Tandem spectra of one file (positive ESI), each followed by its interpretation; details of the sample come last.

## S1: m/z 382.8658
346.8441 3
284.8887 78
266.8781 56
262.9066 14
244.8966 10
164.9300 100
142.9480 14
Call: Reads as inorganic or metal-containing ion.

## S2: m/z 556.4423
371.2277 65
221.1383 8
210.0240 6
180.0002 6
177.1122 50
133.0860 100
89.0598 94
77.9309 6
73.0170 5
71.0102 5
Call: [M+NH4]+ of C28H58O9; probably Octaethylene glycol monododecyl ether, CCCCCCCCCCCCOCCOCCOCCOCCOCCOCCOCCOCCO or a near isomer. Class: Organooxygen compounds.
Candidates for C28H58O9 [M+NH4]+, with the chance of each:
  0.75 Octaethylene glycol monododecyl ether, CCCCCCCCCCCCOCCOCCOCCOCCOCCOCCOCCOCCO
  0.25 not listed
Peak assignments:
  m/z 371.2277 C16H35O9+
  m/z 221.1383 C10H21O5+
  m/z 177.1122 C8H17O4+
  m/z 133.0860 C6H13O3+
  m/z 89.0598 C4H9O2+

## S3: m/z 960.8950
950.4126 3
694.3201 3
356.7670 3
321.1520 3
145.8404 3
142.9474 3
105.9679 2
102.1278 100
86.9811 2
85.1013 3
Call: Tentative composition C61H118NO6+.

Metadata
Organism or sample type: Homo sapiens
MS platform: Thermo Q Exactive Orbitrap
Genotype: THEM6 knockout 2 (CRISPR)
Extract: butanol-methanol 1:1
Strain: 22Rv1
Material: prostate cancer cells
Run details: chromatography: Reversed phase; Acquity CSH C18 (100 x 2.1mm, 1.7um); condition: 22rv1_T6_KO2
Study: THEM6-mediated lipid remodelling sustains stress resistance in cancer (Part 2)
